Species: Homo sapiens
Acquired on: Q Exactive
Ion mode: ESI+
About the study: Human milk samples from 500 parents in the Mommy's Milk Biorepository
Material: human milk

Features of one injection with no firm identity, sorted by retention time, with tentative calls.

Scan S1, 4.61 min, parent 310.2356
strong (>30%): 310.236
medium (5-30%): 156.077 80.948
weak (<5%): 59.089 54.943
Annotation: Ion formula C16H33NNaO3+; adduct and structure open. This ion alone may not settle the call.

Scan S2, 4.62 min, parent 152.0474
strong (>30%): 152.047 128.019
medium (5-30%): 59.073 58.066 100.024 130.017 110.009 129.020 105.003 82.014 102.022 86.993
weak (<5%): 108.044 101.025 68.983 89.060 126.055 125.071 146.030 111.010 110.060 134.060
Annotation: Ion formula probably C6H11KNO+. This ion alone may not settle the call.

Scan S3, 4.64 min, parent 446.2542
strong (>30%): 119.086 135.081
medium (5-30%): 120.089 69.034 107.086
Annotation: C25H36NO6+; most likely C25H32O6 as [M+NH4]+. No structure assigned. Confidence 0.89.
Peaks:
  m/z 69.034 C4H5O+
  m/z 107.086 C8H11+
  m/z 119.086 C9H11+
  m/z 135.081 C9H11O+
Ranked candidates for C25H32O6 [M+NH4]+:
  Cc1ccc(C2OC(C(O)CO)C3OC(c4ccc(C)c(C)c4)OC(C)C3O2)cc1C 0.13
  Cc1ccc(C2OC3COC(c4ccc(C(C)C)cc4)OC3C(C(O)CO)O2)cc1C 0.09
  Cc1ccc(C2OCC3OC(c4ccc(C(C)C)cc4)OC(C(O)CO)C3O2)cc1C 0.05
  none of these 0.73

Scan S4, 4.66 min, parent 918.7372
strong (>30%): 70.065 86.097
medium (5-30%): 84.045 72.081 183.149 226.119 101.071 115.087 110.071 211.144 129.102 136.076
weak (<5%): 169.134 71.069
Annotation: Small ions: 136.076 C8H10NO+, 129.102 C6H13N2O+, 115.087 C5H11N2O+, 110.071 C5H8N3+, 101.071 C4H9N2O+, 86.097 C5H12N+, 84.045 C4H6NO+, 72.081 C4H10N+, 70.065 C4H8N+. Commonly read as 86.097 (leucine or isoleucine immonium), 84.045 (glutamate or glutamine fragment), 70.065 (proline immonium), though other structures fit.

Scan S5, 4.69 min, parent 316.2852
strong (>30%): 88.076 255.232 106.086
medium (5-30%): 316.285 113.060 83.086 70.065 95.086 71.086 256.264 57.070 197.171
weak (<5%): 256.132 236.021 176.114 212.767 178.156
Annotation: [M+H]+ of C18H37NO3; a weak lead is N,N-bis(2-hydroxyethyl)tetradecanamide, CCCCCCCCCCCCCC(=O)N(CCO)CCO or something close to it. Likely class: Fatty Acyls. Confidence 0.70.
Peaks:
  m/z 57.070 C4H9+
  m/z 70.065 C4H8N+
  m/z 71.086 C5H11+
  m/z 83.086 C6H11+
  m/z 88.076 C4H10NO+
  m/z 95.086 C7H11+
  m/z 106.086 C4H12NO2+
  m/z 113.060 C6H9O2+
  m/z 255.232 C16H31O2+
  m/z 256.264 C16H34NO+
  m/z 316.285 C18H38NO3+ (precursor)
Ranked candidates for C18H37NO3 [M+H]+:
  N,N-bis(2-hydroxyethyl)tetradecanamide, CCCCCCCCCCCCCC(=O)N(CCO)CCO 0.70
  none of these 0.30

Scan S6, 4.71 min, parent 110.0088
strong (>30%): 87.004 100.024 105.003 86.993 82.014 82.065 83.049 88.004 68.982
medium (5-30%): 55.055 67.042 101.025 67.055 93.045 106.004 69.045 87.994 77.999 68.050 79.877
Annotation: Probably not a sample metabolite as such: magnesium adduct ion, MgC3H4NO2+. Confidence 0.96.

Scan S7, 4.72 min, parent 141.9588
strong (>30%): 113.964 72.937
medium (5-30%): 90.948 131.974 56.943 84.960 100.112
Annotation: Reads as inorganic or metal-containing ion. Confidence 0.80.

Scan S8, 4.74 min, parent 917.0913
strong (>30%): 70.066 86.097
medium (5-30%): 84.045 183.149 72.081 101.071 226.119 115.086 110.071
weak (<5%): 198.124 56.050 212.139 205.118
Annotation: Small ions: 115.086 C5H11N2O+, 110.071 C5H8N3+, 101.071 C4H9N2O+, 86.097 C5H12N+, 84.045 C4H6NO+, 72.081 C4H10N+, 70.066 C4H8N+. Commonly read as 86.097 (leucine or isoleucine immonium), 84.045 (glutamate or glutamine fragment), 70.066 (proline immonium), though other structures fit.

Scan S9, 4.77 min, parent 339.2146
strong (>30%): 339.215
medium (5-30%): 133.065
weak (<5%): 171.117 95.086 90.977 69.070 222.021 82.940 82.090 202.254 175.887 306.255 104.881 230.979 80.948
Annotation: Ion formula C17H32NaO5+; adduct and structure open. This ion alone may not settle the call.

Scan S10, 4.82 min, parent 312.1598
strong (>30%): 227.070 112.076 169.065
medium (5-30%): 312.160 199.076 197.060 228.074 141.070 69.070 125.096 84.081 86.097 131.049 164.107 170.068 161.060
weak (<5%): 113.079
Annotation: Likely Piperettine, O=C(C=CC=CC=Cc1ccc2c(c1)OCO2)N1CCCCC1 (C19H21NO3, [M+H]+). Likely class: Benzodioxoles. Confidence 0.72.
Peaks:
  m/z 69.070 C5H9+
  m/z 84.081 C5H10N+ tetrahydropyridinium (piperidine type)
  m/z 86.097 C5H12N+ (piece *N1CCCCC1)
  m/z 112.076 C6H10NO+ (piece *C(=O)N1CCCCC1)
  m/z 125.096 C8H13O+
  m/z 131.049 C9H7O+
  m/z 141.070 C11H9+
  m/z 161.060 C10H9O2+
  m/z 164.107 C10H14NO+ (piece *C=CC=CC(=O)N1CCCCC1)
  m/z 169.065 C12H9O+
  m/z 197.060 C13H9O2+
  m/z 199.076 C13H11O2+ (piece *C=CC=CC=Cc1ccc2c(c1)OCO2)
  m/z 227.070 C14H11O3+ (piece *C(=O)C=CC=CC=Cc1ccc2c(c1)OCO2)
  m/z 312.160 C19H22NO3+ (precursor)
Ranked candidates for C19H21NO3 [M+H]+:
  Piperettine, O=C(C=CC=CC=Cc1ccc2c(c1)OCO2)N1CCCCC1 0.72
  none of these 0.28

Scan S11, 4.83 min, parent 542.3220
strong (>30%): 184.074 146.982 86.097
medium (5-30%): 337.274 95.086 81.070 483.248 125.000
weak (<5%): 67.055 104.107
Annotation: Ion formula probably C26H50NNaO7P+. Likely class: Glycerophospholipids. Confidence 0.87.
Peaks:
  m/z 67.055 C5H7+
  m/z 81.070 C6H9+
  m/z 86.097 C5H12N+
  m/z 95.086 C7H11+
  m/z 104.107 C5H14NO+
  m/z 146.982 C2H5NaO4P+
  m/z 337.274 C21H37O3+
  m/z 483.248 C23H41NaO7P+

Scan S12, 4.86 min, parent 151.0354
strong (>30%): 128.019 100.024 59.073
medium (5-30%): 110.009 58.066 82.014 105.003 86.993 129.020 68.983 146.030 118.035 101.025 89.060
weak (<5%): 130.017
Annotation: Probably not a sample metabolite as such: magnesium adduct ion, MgC5H7N2O2+. A better scan would help confirm this. Confidence 0.77.

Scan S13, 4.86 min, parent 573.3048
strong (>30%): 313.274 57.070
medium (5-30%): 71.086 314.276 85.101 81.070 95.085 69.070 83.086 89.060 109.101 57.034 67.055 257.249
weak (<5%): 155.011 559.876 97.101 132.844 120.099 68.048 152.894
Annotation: Likely the lipid LPI 16:0 (C25H49O12P, [M+H]+). Confidence 0.89.
Peaks:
  m/z 57.034 C3H5O+
  m/z 57.070 C4H9+
  m/z 67.055 C5H7+
  m/z 69.070 C5H9+
  m/z 71.086 C5H11+
  m/z 81.070 C6H9+
  m/z 83.086 C6H11+
  m/z 85.101 C6H13+
  m/z 89.060 C4H9O2+
  m/z 95.085 C7H11+
  m/z 97.101 C7H13+
  m/z 109.101 C8H13+
  m/z 155.011 C3H8O5P+
  m/z 257.249 C16H33O2+
  m/z 313.274 C19H37O3+

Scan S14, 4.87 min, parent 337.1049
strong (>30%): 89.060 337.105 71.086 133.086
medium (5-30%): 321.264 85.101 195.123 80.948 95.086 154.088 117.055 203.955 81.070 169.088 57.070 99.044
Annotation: Likely Diethylene glycol dibenzoate, O=C(OCCOCCOC(=O)c1ccccc1)c1ccccc1 (C18H18O5, [M+Na]+). This ion alone may not settle the call. Confidence 0.79.
Peaks:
  m/z 57.070 C4H9+
  m/z 71.086 C5H11+
  m/z 81.070 C6H9+
  m/z 85.101 C6H13+
  m/z 95.086 C7H11+
  m/z 99.044 C5H7O2+
  m/z 117.055 C5H9O3+
  m/z 337.105 C18H18NaO5+ (precursor)

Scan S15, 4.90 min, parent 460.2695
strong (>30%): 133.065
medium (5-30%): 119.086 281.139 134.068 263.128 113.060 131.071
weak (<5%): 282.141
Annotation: Ion formula probably C26H38NO6+. Confidence 0.84.
Peaks:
  m/z 113.060 C6H9O2+
  m/z 119.086 C9H11+
  m/z 131.071 C6H11O3+
  m/z 133.065 C9H9O+
  m/z 263.128 C15H19O4+
  m/z 281.139 C15H21O5+

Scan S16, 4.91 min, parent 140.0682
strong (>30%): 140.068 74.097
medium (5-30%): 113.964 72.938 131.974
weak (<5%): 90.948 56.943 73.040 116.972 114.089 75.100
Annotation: Small ions: 73.040 C2H5N2O+.

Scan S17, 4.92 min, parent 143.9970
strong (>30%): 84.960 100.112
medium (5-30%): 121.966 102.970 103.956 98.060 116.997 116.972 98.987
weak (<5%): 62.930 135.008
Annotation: Reads as inorganic or metal-containing ion. Confidence 0.80.

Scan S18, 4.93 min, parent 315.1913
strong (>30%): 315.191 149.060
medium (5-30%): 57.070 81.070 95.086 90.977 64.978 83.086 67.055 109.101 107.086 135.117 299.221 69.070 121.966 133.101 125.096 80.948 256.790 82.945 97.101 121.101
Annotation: Small ions: 135.117 C10H15+, 133.101 C10H13+, 125.096 C8H13O+, 121.101 C9H13+, 109.101 C8H13+, 107.086 C8H11+, 97.101 C7H13+, 95.086 C7H11+, 83.086 C6H11+, 81.070 C6H9+, 69.070 C5H9+, 67.055 C5H7+, 57.070 C4H9+. Ranked ion formulas (unconfirmed): C15H27N2O5+, score 0.18.

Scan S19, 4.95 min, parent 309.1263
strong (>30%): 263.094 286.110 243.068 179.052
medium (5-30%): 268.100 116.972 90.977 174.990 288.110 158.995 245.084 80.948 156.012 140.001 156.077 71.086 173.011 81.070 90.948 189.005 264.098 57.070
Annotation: Small ions: 81.070 C6H9+, 71.086 C5H11+, 57.070 C4H9+.

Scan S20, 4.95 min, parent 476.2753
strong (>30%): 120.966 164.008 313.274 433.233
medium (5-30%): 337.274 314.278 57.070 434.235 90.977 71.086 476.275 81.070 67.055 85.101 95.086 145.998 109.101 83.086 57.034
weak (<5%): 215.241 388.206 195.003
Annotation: Ion formula C21H44NNaO7P+; adduct and structure open. Likely class: Glycerophospholipids. Confidence 1.00.
Peaks:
  m/z 57.034 C3H5O+
  m/z 57.070 C4H9+
  m/z 67.055 C5H7+
  m/z 71.086 C5H11+
  m/z 81.070 C6H9+
  m/z 83.086 C6H11+
  m/z 85.101 C6H13+
  m/z 95.086 C7H11+
  m/z 109.101 C8H13+
  m/z 145.998 C2H6NNaO3P+
  m/z 164.008 C2H8NNaO4P+
  m/z 195.003 C3H9NaO6P+
  m/z 313.274 C19H37O3+
  m/z 433.233 C19H39NaO7P+
  m/z 476.275 C21H44NNaO7P+ (precursor)

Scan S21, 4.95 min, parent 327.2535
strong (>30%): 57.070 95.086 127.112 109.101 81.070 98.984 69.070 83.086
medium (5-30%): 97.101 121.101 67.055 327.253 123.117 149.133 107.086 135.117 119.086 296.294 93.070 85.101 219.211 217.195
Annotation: A weak lead: MG 16:2, C19H34O4, [M+H]+. Confidence 0.56.
Peaks:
  m/z 57.070 C4H9+
  m/z 67.055 C5H7+
  m/z 69.070 C5H9+
  m/z 81.070 C6H9+
  m/z 83.086 C6H11+
  m/z 85.101 C6H13+
  m/z 93.070 C7H9+
  m/z 95.086 C7H11+
  m/z 97.101 C7H13+
  m/z 107.086 C8H11+
  m/z 109.101 C8H13+
  m/z 119.086 C9H11+
  m/z 121.101 C9H13+
  m/z 123.117 C9H15+
  m/z 127.112 C8H15O+
  m/z 135.117 C10H15+
  m/z 149.133 C11H17+
  m/z 217.195 C16H25+
  m/z 219.211 C16H27+
  m/z 327.253 C19H35O4+ (precursor)

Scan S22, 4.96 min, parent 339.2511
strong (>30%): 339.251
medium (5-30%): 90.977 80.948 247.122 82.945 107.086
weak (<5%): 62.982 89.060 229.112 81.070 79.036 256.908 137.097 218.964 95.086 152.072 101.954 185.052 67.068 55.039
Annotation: Ion formula probably C18H36NaO4+. This ion alone may not settle the call.
